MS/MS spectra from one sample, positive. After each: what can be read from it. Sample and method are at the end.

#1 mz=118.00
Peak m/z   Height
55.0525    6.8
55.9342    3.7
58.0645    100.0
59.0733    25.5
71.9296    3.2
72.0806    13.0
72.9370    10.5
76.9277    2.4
Likely inorganic or metal-containing ion. A better scan would help confirm this. Estimated probability 0.78. It comes off at 105 s.

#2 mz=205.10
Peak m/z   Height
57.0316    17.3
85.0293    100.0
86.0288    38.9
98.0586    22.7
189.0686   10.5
Likely inorganic or metal-containing ion. A better scan would help confirm this. Estimated probability 0.78. It comes off at 105 s.

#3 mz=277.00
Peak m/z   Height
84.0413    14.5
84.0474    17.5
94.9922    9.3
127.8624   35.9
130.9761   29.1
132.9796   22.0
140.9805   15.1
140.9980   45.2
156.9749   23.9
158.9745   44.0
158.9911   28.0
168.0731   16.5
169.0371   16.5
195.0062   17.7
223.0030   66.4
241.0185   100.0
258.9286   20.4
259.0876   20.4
Likely inorganic or metal-containing ion. A better scan would help confirm this. Estimated probability 0.78. It comes off at 105 s.

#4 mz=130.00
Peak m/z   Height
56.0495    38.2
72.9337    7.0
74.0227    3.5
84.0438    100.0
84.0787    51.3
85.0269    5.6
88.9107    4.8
Likely inorganic or metal-containing ion. A better scan would help confirm this. Estimated probability 0.78. It comes off at 105 s.

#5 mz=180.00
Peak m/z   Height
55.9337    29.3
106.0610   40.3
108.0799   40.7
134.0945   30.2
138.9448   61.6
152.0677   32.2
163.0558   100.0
Likely inorganic or metal-containing ion. A better scan would help confirm this. Estimated probability 0.78. It comes off at 106 s.

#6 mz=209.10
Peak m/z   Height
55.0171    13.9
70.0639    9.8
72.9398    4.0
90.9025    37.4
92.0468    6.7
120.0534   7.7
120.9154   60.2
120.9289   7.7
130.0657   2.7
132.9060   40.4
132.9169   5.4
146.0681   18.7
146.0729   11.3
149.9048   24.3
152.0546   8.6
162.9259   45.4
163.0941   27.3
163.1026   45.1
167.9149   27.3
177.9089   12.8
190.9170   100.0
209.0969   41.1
Likely inorganic or metal-containing ion. Estimated probability 0.80. It comes off at 106 s.

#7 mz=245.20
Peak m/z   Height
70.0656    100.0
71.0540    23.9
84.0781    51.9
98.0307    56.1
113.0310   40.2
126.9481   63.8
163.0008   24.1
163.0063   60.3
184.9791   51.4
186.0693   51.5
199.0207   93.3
Likely inorganic or metal-containing ion. A better scan would help confirm this. Estimated probability 0.78. It comes off at 106 s.

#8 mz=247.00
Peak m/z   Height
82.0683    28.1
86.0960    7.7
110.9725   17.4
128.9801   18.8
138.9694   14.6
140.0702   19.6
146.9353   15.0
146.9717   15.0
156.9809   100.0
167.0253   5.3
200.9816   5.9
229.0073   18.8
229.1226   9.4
Likely inorganic or metal-containing ion. A better scan would help confirm this. Estimated probability 0.78. It comes off at 106 s.

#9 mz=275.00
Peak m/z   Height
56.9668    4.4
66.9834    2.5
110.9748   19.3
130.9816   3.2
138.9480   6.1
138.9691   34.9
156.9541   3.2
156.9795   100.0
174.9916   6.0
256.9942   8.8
Likely inorganic or metal-containing ion. Estimated probability 0.80. It comes off at 106 s.

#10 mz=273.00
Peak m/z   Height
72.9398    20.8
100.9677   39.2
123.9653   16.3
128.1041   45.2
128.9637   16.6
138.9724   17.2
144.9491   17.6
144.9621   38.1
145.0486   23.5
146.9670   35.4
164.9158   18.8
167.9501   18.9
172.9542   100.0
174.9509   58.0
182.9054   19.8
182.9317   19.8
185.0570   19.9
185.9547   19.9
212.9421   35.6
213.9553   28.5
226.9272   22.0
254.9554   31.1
Likely inorganic or metal-containing ion. A better scan would help confirm this. Estimated probability 0.78. It comes off at 106 s.

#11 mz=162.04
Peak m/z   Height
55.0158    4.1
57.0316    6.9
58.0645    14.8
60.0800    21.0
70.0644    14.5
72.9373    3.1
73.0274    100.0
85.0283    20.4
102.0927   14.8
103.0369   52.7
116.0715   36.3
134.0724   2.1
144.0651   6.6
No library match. Formula: undetermined. Fragments with one fitting formula: 85.0283 C4H5O2+. It comes off at 106 s.

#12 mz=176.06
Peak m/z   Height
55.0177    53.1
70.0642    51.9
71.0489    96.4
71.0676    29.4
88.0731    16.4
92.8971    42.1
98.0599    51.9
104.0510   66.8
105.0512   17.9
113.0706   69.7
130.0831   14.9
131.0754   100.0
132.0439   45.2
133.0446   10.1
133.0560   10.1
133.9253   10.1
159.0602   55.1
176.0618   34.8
Likely inorganic or metal-containing ion. A better scan would help confirm this. Estimated probability 0.78. The spectrum may be mixed. It comes off at 107 s.

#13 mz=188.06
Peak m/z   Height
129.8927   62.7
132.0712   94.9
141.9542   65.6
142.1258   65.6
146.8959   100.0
Likely inorganic or metal-containing ion. A better scan would help confirm this. Estimated probability 0.78. It comes off at 107 s.

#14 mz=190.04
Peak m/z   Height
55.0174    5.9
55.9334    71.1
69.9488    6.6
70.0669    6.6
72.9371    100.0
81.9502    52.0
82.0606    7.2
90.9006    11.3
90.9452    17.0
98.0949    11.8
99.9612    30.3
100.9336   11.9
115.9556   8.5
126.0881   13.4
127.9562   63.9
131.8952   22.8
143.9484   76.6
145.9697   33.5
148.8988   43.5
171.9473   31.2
Likely inorganic or metal-containing ion. Estimated probability 0.80. It comes off at 107 s.

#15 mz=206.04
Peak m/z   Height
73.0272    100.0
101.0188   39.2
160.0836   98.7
Likely inorganic or metal-containing ion. A better scan would help confirm this. Estimated probability 0.78. The spectrum may be mixed. It comes off at 107 s.

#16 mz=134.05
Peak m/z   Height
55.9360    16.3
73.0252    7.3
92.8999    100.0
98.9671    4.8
Likely inorganic or metal-containing ion. A better scan would help confirm this. Estimated probability 0.78. It comes off at 107 s.

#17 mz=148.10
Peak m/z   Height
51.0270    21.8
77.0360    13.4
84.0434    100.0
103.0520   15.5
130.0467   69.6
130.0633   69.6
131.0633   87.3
Likely inorganic or metal-containing ion. A better scan would help confirm this. Estimated probability 0.78. It comes off at 107 s.

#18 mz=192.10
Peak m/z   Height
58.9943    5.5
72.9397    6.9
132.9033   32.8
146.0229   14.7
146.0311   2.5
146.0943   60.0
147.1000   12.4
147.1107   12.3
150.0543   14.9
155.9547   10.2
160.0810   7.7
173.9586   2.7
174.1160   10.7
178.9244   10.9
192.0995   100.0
Likely inorganic or metal-containing ion. A better scan would help confirm this. Estimated probability 0.78. The spectrum may be mixed. It comes off at 107 s.

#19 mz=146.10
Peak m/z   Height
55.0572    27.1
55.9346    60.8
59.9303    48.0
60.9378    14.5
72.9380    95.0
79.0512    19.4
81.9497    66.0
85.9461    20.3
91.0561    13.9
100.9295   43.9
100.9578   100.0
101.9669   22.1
Likely inorganic or metal-containing ion. A better scan would help confirm this. Estimated probability 0.78. It comes off at 107 s.

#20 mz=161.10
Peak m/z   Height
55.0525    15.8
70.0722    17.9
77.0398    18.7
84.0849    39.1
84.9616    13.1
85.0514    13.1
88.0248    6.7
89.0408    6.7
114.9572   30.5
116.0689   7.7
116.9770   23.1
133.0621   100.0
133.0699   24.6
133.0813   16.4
Likely inorganic or metal-containing ion. A better scan would help confirm this. Estimated probability 0.78. It comes off at 108 s.

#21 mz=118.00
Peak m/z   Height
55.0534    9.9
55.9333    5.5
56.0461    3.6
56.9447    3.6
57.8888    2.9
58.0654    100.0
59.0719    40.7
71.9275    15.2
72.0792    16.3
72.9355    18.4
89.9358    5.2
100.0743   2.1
Likely inorganic or metal-containing ion. A better scan would help confirm this. Estimated probability 0.78. It comes off at 108 s.

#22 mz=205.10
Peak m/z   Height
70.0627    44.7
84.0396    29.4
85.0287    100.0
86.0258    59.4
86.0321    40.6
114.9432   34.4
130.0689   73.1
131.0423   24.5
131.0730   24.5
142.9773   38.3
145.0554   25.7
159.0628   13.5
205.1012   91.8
Likely inorganic or metal-containing ion. A better scan would help confirm this. Estimated probability 0.78. It comes off at 108 s.

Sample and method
Organism or sample type: Mus musculus
MS platform: ABI Sciex 5600 TripleTOF
Study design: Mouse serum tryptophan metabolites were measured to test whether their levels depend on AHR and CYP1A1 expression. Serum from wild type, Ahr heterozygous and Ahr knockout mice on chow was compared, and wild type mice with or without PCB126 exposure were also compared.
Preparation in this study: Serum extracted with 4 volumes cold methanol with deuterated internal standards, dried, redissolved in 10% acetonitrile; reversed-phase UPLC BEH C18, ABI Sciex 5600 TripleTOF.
Run details: treatment: none (chow diet); genotype: Ahr heterozygous (Ahr+/-); material: serum
Data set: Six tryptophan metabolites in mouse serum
